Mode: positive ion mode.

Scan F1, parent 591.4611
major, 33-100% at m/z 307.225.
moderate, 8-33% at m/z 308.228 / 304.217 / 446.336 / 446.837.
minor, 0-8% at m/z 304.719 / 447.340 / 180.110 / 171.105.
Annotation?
Ion formula probably C34H64NaO6+. A better scan would help confirm this. Retention 306 s.

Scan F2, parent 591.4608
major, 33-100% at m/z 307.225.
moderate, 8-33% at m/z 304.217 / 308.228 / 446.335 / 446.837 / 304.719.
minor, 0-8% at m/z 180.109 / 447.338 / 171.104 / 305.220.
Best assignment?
Ion formula probably C34H64NaO6+. A better scan would help confirm this. Retention 305 s.
Annotated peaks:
- 307.225 = C17H32NaO3+

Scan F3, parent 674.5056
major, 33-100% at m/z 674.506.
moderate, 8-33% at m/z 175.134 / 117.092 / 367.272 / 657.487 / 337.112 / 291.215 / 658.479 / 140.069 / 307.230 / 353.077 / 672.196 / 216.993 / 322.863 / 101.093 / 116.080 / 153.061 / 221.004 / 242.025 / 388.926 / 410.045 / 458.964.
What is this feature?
Ion formula probably C33H72NO12+. A better scan would help confirm this. Retention 308 s.

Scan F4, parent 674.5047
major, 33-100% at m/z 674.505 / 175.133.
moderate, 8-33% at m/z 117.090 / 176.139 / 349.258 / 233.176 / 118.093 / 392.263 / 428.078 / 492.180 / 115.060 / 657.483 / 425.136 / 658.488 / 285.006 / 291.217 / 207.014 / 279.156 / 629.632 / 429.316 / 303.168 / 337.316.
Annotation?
Ion formula probably C33H72NO12+. A better scan would help confirm this. Retention 310 s.

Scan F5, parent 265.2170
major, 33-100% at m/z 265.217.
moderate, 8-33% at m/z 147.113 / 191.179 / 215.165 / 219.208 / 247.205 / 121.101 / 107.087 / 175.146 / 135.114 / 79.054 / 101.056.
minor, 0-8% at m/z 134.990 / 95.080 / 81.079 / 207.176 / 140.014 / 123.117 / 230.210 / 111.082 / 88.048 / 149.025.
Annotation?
Ion formula probably C17H29O2+. Retention 291 s.

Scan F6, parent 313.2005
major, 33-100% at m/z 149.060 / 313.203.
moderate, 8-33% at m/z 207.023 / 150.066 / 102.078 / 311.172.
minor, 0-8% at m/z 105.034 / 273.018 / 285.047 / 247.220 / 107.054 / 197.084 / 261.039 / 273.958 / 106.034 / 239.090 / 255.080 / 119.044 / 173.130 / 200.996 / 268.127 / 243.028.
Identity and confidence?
Ion formula probably C17H29O5+. A better scan would help confirm this. Retention 241 s.
Annotated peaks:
- 313.203 = C17H29O5+ (precursor)
- 197.084 = C10H13O4+ (C7H16O lost)
- 149.060 = C9H9O2+ (C8H20O3 lost)
- 105.034 = C7H5O+
Candidates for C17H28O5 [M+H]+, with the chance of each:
- Arteether, CCOC1OC2OC3(C)CCC4C(C)CCC(C1C)C24OO3, p=0.18
- 7-O-methylkoninginin D, CCCCCCC(O)C1CC(OC)C2=C(O1)C(O)CCC2=O, p=0.03
- none of these, p=0.79

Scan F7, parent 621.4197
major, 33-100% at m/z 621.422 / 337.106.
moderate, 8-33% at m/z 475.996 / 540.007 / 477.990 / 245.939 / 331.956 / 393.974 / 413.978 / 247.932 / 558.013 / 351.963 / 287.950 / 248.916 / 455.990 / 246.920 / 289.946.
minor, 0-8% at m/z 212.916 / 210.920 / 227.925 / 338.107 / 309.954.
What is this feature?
Composition C30H62NaO11+; not identified further. This ion alone may not settle the call. Some main peaks are unassigned, so the spectrum may be mixed. Retention 290 s.

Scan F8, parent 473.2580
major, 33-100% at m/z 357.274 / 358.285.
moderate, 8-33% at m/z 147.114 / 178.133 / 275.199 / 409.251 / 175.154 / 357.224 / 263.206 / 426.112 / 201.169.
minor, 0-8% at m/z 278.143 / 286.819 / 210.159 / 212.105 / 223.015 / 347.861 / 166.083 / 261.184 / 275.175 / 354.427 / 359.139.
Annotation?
Ion formula probably C24H41O7S+. Some main peaks are unassigned, so the spectrum may be mixed. Retention 262 s.

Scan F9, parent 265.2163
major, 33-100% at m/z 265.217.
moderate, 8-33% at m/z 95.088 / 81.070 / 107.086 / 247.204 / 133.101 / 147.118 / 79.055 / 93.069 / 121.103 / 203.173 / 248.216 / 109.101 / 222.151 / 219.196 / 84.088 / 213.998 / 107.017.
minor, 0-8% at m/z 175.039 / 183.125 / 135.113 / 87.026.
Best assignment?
Ion formula probably C17H29O2+. Retention 290 s.

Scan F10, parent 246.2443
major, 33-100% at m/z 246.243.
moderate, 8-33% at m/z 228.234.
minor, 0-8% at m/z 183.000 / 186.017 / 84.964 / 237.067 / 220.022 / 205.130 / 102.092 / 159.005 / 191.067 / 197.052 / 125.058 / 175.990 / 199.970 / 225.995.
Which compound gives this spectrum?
Composition C14H32NO2+; not identified further. A better scan would help confirm this. Retention 235 s.

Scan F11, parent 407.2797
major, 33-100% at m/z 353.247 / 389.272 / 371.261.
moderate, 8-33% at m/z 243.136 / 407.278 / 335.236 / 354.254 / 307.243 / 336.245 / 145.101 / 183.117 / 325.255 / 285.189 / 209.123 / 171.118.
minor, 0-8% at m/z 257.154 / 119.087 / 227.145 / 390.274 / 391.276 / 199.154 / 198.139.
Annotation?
Tentatively 3-alpha-7-beta-12-keto, CC(CCC(=O)O)C1CCC2C3C(O)CC4CC(O)CCC4(C)C3CC(=O)C12C (C24H38O5, [M+H]+). Class: Steroids and steroid derivatives. Retention 255 s.
Annotated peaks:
- 407.278 = C24H39O5+ (precursor)
- 389.272 = C24H37O4+ (H2O lost)
- 371.261 = C24H35O3+ (2 H2O lost)
- 353.247 = C24H33O2+ (3 H2O lost)
- 335.236 = C24H31O+ (H8O4 lost)
- 325.255 = C23H33O+ (CH6O4 lost)
- 307.243 = C23H31+ (CH8O5 lost)
- 183.117 = C14H15+
- 171.118 = C13H15+
- 145.101 = C11H13+
- 119.087 = C9H11+
Candidates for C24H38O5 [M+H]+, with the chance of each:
- 3-alpha-7-beta-12-keto, CC(CCC(=O)O)C1CCC2C3C(O)CC4CC(O)CCC4(C)C3CC(=O)C12C, p=0.55
- 3alpha,12beta-Dihydroxy-11-oxo-5beta-cholan-24-oic Acid, CC(CCC(=O)O)C1CCC2C3CCC4CC(O)CCC4(C)C3C(=O)C(O)C12C, p=0.05
- CC(CCC(=O)O)C1CC(=O)C2C3CCC4CC(O)CCC4(C)C3CC(O)C12C, p=0.04
- none of these, p=0.36

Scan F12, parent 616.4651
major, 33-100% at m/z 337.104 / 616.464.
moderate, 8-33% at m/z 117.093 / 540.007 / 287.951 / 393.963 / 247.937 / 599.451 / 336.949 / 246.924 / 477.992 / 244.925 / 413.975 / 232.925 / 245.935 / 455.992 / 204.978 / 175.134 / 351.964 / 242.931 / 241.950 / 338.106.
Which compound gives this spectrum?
Composition C30H66NO11+; not identified further. A better scan would help confirm this. Some main peaks are unassigned, so the spectrum may be mixed. Retention 291 s.

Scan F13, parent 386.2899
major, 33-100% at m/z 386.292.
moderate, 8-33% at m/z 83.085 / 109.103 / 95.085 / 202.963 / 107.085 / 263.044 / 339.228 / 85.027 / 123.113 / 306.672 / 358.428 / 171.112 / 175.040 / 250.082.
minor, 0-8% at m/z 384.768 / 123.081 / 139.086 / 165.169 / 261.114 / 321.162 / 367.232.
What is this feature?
Ion formula probably C21H40NO5+. Retention 287 s.

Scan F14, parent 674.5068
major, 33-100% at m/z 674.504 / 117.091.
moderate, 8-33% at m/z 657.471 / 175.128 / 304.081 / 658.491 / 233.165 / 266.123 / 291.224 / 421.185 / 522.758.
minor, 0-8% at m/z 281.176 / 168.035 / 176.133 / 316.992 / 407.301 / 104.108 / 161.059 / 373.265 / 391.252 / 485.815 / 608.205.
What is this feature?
Ion formula probably C33H72NO12+. A better scan would help confirm this. Retention 309 s.

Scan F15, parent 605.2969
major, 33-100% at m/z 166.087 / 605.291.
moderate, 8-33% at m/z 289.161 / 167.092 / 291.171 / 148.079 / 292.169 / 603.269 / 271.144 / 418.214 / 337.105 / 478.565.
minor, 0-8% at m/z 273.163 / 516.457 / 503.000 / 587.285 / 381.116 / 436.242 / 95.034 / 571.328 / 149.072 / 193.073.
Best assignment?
Likely formula C33H40N4O7 ([M+H]+, ion C33H41N4O7+). Class: Tetrapyrroles and derivatives. A better scan would help confirm this. Retention 248 s.
Annotated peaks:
- 587.285 = C33H39N4O6+ (H2O lost)
- 436.242 = C29H30N3O+ (C4H11NO6 lost)
- 418.214 = C25H28N3O3+ (C8H13NO4 lost)
- 289.161 = C21H21O+
- 166.087 = C9H12NO2+
- 149.072 = C8H9N2O+

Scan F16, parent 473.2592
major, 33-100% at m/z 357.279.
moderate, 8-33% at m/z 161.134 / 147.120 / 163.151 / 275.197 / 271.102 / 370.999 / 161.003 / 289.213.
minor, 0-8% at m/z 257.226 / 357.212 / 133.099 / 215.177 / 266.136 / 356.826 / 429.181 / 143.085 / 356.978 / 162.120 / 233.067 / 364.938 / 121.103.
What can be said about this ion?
Ion formula probably C24H41O7S+. Retention 265 s.

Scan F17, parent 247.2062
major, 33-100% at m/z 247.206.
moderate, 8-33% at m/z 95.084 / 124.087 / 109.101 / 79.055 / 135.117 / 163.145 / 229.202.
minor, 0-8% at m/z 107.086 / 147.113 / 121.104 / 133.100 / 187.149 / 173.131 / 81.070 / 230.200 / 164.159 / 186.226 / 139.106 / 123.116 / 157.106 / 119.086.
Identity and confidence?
Ion formula probably C17H27O+. Retention 294 s.
Annotated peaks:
- 247.206 = C17H27O+ (precursor)
- 187.149 = C14H19+ (C3H8O lost)
- 135.117 = C10H15+ (C7H12O lost)
- 133.100 = C10H13+ (C7H14O lost)
- 123.116 = C9H15+ (C8H12O lost)
- 121.104 = C9H13+ (C8H14O lost)
- 119.086 = C9H11+ (C8H16O lost)
- 109.101 = C8H13+ (C9H14O lost)
- 107.086 = C8H11+ (C9H16O lost)
- 95.084 = C7H11+ (C10H16O lost)
- 81.070 = C6H9+ (C11H18O lost)
- 79.055 = C6H7+ (C11H20O lost)

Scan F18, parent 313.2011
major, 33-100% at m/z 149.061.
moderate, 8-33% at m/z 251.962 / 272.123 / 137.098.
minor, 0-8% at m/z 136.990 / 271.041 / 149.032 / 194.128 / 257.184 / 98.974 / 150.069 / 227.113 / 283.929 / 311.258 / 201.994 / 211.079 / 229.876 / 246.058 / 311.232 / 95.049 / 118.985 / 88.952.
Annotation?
Ion formula probably C17H29O5+. A better scan would help confirm this. Retention 239 s.
Annotated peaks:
- 149.061 = C9H9O2+ (C8H20O3 lost)
- 137.098 = C9H13O+ (C8H16O4 lost)
- 95.049 = C6H7O+
Candidates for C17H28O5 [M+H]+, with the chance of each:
- Arteether, CCOC1OC2OC3(C)CCC4C(C)CCC(C1C)C24OO3, p=0.18
- 7-O-methylkoninginin D, CCCCCCC(O)C1CC(OC)C2=C(O1)C(O)CCC2=O, p=0.03
- none of these, p=0.79

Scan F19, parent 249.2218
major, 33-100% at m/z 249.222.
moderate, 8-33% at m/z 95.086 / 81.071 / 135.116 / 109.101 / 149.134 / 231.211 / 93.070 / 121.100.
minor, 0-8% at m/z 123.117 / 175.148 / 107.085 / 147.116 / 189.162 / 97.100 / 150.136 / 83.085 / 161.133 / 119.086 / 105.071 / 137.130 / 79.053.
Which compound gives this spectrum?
Ion formula probably C17H29O+. A better scan would help confirm this. Retention 306 s.
Annotated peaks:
- 249.222 = C17H29O+ (precursor)
- 231.211 = C17H27+ (H2O lost)
- 175.148 = C13H19+ (C4H10O lost)
- 161.133 = C12H17+ (C5H12O lost)
- 149.134 = C11H17+ (C6H12O lost)
- 135.116 = C10H15+ (C7H14O lost)
- 123.117 = C9H15+ (C8H14O lost)
- 121.100 = C9H13+ (C8H16O lost)
- 119.086 = C9H11+ (C8H18O lost)
- 109.101 = C8H13+ (C9H16O lost)
- 107.085 = C8H11+ (C9H18O lost)
- 105.071 = C8H9+ (C9H20O lost)
- 97.100 = C7H13+ (C10H16O lost)
- 95.086 = C7H11+ (C10H18O lost)
- 93.070 = C7H9+ (C10H20O lost)
- 83.085 = C6H11+ (C11H18O lost)
- 81.071 = C6H9+ (C11H20O lost)
- 79.053 = C6H7+ (C11H22O lost)

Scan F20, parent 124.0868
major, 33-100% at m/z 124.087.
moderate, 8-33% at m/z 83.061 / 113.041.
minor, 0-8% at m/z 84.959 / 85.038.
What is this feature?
Ion formula probably C6H10N3+. Retention 283 s.

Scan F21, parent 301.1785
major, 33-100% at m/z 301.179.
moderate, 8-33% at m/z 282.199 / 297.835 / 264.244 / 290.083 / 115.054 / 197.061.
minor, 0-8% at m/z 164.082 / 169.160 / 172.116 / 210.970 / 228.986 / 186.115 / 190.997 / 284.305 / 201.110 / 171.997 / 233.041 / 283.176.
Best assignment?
Ion formula probably C17H26NaO3+. This ion alone may not settle the call. Retention 319 s.

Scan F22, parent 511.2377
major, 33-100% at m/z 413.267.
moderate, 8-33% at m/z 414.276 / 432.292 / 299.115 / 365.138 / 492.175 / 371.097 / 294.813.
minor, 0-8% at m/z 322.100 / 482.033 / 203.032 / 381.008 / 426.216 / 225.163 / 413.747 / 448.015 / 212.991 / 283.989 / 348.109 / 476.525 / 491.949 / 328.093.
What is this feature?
Likely formula C24H40O8S ([M+Na]+, ion C24H40NaO8S+). A better scan would help confirm this. Retention 240 s.
Annotated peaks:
- 413.267 = C24H38NaO4+ (H2O4S lost)
- 365.138 = C17H26NaO5S+ (C7H14O3 lost)
- 203.032 = C9H8NaO4+

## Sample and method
Sample origin: Homo sapiens
Acquired on: impact
This injection: method: C18 reverse phase, ESI positive, Maxis Impact HD; clinical group: healthy; extract: ethanol-water (9:1); time: day 0; material: feces
Study: Malawi Legume Study
